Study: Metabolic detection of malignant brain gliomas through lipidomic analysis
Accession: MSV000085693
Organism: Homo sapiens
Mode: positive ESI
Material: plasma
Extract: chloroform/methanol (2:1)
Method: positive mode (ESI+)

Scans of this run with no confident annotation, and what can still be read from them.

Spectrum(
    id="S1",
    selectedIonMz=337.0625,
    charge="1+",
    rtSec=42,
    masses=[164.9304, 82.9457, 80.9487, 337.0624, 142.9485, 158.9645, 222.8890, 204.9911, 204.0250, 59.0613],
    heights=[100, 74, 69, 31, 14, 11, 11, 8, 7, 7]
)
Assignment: Reads as inorganic or metal-containing ion.

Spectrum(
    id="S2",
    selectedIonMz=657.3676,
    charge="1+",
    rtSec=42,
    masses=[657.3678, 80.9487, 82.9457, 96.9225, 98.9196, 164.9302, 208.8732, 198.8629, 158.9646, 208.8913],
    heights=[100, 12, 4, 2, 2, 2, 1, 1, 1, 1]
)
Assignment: Ion formula C28H58NaO15+; adduct and structure open. This ion alone may not settle the call.

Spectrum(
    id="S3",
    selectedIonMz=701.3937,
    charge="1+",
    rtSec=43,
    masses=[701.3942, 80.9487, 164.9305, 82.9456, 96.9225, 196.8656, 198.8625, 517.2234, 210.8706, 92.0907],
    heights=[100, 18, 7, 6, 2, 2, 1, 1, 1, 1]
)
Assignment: Ion formula probably C30H62NaO16+. This ion alone may not settle the call.

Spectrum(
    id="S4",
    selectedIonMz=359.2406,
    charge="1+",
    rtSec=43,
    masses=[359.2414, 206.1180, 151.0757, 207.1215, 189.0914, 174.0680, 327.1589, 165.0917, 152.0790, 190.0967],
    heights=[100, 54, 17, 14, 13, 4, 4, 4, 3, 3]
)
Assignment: Ion formula C17H36NaO6+; adduct and structure open. This ion alone may not settle the call.

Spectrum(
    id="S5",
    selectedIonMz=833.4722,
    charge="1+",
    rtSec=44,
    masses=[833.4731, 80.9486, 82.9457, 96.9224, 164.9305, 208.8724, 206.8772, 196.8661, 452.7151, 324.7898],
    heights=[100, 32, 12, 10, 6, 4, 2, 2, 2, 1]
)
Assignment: Ion formula probably C36H74NaO19+. This ion alone may not settle the call.

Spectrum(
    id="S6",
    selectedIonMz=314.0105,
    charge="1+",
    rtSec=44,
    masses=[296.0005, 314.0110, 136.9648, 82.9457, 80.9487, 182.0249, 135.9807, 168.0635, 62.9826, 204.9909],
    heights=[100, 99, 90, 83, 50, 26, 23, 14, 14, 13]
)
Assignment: Neutral losses: H2O to 296.0005. Formula: undetermined. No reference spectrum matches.

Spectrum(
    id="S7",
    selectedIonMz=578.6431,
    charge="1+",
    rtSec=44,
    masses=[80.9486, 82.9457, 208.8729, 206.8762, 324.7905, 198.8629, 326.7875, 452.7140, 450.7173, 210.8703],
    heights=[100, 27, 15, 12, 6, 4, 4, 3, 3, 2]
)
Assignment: Reads as inorganic or metal-containing ion.

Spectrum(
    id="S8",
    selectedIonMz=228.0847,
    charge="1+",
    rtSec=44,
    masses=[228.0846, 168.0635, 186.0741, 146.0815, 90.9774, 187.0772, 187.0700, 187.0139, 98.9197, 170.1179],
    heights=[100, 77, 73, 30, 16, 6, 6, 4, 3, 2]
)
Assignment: Neutral losses: C2H2O to 186.0741, C2H4O2 to 168.0635. Small ions: 146.0815 C6H12NO3+. Candidate ion formulas, none certain: C8H15NNaO5+ (score 0.10, explains 51%). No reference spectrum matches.

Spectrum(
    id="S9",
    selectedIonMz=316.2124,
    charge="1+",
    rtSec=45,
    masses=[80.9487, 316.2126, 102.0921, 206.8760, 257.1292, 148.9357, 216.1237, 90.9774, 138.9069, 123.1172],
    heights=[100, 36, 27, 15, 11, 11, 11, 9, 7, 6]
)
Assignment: Ion formula probably C16H30NO5+. This scan alone may not settle the call. Some main peaks are unassigned, so the spectrum may be mixed.

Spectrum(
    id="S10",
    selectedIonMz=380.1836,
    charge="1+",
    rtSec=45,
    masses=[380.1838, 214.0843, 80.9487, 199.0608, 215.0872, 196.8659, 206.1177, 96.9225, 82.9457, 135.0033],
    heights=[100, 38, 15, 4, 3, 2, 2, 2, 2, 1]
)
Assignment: [M+Na]+ of C21H27NO4; best candidate, uncertain: Laudanosine, COc1ccc(CC2c3cc(OC)c(OC)cc3CCN2C)cc1OC.
Peak assignments: 206.1177 = C12H16NO2+; 214.0843 = C11H13NNaO2+; 380.1838 = C21H27NNaO4+ precursor
Ranked candidates for C21H27NO4 [M+Na]+: Laudanosine, COc1ccc(CC2c3cc(OC)c(OC)cc3CCN2C)cc1OC 0.67; COc1cc2c(cc1OC)C(Cc1cccc(OC)c1OC)N(C)CC2 0.05; not listed 0.28

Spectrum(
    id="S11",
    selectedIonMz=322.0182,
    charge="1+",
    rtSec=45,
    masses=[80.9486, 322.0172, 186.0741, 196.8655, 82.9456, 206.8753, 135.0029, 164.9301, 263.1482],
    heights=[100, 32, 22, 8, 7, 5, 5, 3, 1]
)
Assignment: Reads as inorganic or metal-containing ion.

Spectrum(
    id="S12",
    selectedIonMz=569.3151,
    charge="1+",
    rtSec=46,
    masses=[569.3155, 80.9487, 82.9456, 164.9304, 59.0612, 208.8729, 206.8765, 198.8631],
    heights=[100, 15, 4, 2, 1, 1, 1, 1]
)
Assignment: Ion formula probably C24H50NaO13+. This ion alone may not settle the call.

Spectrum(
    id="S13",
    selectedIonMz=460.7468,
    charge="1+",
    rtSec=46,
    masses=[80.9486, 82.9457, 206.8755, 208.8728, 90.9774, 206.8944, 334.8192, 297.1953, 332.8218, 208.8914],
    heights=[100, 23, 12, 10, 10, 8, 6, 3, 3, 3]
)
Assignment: Reads as inorganic or metal-containing ion.

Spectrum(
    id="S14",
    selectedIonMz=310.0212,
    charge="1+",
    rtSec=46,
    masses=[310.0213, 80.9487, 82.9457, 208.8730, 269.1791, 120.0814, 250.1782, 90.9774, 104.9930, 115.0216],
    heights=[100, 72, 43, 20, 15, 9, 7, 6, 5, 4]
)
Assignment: Formula: undetermined. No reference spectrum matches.

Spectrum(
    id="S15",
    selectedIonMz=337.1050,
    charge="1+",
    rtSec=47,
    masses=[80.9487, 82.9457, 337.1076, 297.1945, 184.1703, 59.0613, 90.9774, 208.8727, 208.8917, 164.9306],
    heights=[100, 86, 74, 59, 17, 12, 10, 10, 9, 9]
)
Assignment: Ion formula probably C18H18NaO5+. This spectrum alone may not be enough to confirm it. Some main peaks are unassigned, so the spectrum may be mixed.

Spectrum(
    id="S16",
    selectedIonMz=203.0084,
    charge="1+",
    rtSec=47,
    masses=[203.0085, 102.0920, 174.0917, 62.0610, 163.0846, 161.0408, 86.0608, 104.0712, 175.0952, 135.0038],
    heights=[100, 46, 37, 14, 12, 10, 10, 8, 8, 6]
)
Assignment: Formula: undetermined. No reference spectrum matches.

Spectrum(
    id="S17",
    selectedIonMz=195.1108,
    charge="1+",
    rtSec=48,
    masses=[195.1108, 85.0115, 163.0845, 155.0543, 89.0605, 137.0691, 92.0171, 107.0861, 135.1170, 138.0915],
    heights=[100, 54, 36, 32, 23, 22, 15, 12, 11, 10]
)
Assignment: Neutral losses: CH4O to 163.0845. Small ions: 89.0605 C4H9O2+. Possible markers: 89.0605 (polyethylene glycol unit). Formula: undetermined. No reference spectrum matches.

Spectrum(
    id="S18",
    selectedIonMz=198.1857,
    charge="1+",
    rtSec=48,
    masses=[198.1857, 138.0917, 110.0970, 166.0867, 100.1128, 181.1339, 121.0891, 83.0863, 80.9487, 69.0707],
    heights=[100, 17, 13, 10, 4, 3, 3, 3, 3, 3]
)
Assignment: Ion formula probably C12H24NO+.

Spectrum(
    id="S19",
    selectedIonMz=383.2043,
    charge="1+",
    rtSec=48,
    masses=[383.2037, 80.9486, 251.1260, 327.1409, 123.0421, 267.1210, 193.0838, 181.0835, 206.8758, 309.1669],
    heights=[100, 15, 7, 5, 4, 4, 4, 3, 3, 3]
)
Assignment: Ion formula probably C18H32NaO7+.

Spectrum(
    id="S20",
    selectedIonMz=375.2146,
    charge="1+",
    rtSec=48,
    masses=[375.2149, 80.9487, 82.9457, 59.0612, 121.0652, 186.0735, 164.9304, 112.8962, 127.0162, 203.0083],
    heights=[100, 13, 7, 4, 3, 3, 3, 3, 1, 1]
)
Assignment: Ion formula probably C20H32NaO5+. This scan alone may not settle the call.

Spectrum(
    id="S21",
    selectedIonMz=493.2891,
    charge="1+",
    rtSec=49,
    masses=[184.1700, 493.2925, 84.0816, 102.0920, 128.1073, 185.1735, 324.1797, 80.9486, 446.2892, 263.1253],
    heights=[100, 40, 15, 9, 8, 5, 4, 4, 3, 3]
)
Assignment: Small ions: 128.1073 C7H14NO+, 102.0920 C5H12NO+, 84.0816 C5H10N+. Formula: undetermined. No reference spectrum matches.

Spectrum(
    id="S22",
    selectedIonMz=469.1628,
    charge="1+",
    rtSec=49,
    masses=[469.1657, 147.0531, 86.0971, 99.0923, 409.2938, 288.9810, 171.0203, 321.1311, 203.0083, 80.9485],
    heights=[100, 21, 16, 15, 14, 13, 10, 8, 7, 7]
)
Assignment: Small ions: 99.0923 C5H11N2+, 86.0971 C5H12N+. Possible markers: 86.0971 (leucine or isoleucine immonium). Formula: undetermined. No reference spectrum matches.

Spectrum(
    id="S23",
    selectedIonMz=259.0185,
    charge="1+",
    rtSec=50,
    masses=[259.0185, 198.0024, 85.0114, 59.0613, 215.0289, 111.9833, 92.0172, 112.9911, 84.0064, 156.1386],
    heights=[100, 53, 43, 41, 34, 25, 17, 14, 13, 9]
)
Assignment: Ion C7H12N2NaO3S2+, likely [M+Na]+ of C7H12N2O3S2; structure open.
Peak assignments: 59.0613 = C2H7N2+; 84.0064 = CH3NNaO2+; 85.0114 = C4H5S+; 92.0172 = C2H6NOS+; 111.9833 = C2H3NNaOS+; 198.0024 = C6H9NNaOS2+ (loss of CH3NO2); 215.0289 = C6H12N2NaOS2+ (loss of CO2); 259.0185 = C7H12N2NaO3S2+ precursor
Ranked candidates for C7H12N2O3S2 [M+Na]+: NC(=O)CSSCC=CCOC(N)=O (in silico) 0.12; not listed 0.88

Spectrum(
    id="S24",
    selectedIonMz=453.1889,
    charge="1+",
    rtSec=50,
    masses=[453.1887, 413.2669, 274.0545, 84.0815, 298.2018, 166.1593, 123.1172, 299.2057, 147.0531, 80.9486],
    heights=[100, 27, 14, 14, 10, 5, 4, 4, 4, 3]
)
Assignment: Small ions: 166.1593 C11H20N+, 123.1172 C9H15+, 84.0815 C5H10N+. Possible markers: 84.0815 (lysine or pipecolate immonium). Formula: undetermined. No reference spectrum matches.

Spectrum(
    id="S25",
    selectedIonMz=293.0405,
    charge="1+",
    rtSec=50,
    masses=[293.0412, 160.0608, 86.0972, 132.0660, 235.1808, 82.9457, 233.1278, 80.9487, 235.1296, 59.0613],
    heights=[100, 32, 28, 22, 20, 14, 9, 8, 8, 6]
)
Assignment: Small ions: 86.0972 C5H12N+. Possible markers: 86.0972 (leucine or isoleucine immonium). Formula: undetermined. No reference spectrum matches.

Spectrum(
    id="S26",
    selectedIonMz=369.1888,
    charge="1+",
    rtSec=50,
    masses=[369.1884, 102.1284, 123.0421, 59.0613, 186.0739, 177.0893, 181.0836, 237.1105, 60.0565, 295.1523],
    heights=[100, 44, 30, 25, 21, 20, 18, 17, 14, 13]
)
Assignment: Small ions: 102.1284 C6H16N+. Formula: undetermined. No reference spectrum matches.

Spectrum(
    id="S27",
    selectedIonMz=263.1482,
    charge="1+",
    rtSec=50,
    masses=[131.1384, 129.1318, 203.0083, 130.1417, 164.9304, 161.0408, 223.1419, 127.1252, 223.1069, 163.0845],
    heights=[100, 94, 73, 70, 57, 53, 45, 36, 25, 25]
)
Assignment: Formula: undetermined. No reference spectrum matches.

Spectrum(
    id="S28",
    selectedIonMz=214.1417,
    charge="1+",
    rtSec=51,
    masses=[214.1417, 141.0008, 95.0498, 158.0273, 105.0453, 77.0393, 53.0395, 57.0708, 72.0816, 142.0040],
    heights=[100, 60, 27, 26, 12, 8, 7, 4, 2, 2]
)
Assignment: Ion formula C9H21NNaO3+; adduct and structure open. This ion alone may not settle the call.

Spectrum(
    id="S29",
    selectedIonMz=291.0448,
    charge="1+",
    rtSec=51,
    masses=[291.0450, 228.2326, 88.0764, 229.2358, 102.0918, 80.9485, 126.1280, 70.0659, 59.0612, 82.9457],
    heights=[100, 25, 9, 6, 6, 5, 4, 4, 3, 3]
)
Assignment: Reads as inorganic or metal-containing ion. This scan alone may not settle the call.

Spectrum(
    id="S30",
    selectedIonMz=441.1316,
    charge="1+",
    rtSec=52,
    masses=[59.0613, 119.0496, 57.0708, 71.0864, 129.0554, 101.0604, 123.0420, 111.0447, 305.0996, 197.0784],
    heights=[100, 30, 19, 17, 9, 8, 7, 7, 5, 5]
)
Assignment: Small ions: 129.0554 C6H9O3+, 111.0447 C6H7O2+, 101.0604 C5H9O2+, 71.0864 C5H11+. Formula: undetermined. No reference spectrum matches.

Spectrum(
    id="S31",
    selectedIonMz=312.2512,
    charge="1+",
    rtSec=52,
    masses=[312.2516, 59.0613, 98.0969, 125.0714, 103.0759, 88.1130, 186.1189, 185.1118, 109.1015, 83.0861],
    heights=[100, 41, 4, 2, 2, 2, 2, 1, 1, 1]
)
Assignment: Ion formula C16H35NNaO3+; adduct and structure open. This ion alone may not settle the call.

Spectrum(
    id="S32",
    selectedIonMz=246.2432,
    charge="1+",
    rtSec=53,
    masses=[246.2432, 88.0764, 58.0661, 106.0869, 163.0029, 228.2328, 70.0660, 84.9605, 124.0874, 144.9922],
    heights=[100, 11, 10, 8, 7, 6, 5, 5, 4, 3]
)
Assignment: Ion C14H32NO2+, likely [M+H]+ of C14H31NO2; structure open.
Peak assignments: 58.0661 = C3H8N+; 70.0660 = C4H8N+; 88.0764 = C4H10NO+; 106.0869 = C4H12NO2+; 228.2328 = C14H30NO+ (loss of H2O); 246.2432 = C14H32NO2+ precursor
Ranked candidates: 2-[decyl(2-hydroxyethyl)amino]ethanol, CCCCCCCCCCN(CCO)CCO as [M+H]+ 0.39; Myristic acid, CCCCCCCCCCCCCC(=O)O as [M+NH4]+ 0.23; not listed 0.38

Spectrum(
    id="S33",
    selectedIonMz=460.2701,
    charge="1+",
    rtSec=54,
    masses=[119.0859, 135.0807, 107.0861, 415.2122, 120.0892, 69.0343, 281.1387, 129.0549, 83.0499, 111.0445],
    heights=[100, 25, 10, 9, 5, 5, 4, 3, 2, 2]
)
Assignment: Candidate ion formulas, none certain: C26H38NO6+ (score 0.87, explains 86%). Under C26H38NO6+: peaks explained: 415.2122 C24H31O6+, 135.0807 C9H11O+, 119.0859 C9H11+, 107.0861 C8H11+, 69.0343 C4H5O+. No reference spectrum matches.

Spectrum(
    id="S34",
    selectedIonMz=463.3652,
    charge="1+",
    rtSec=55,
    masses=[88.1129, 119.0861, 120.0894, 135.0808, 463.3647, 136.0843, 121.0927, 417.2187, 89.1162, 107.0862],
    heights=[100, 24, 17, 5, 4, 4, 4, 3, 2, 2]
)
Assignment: Candidate ion formulas, none certain: C26H47N4O3+ (score 0.60, explains 72%). If right, neutral C26H46N4O3, [M+H]+. Under C26H47N4O3+: fragment formulas: 135.0808 C9H11O+, 119.0861 C9H11+, 88.1129 C5H14N+. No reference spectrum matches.
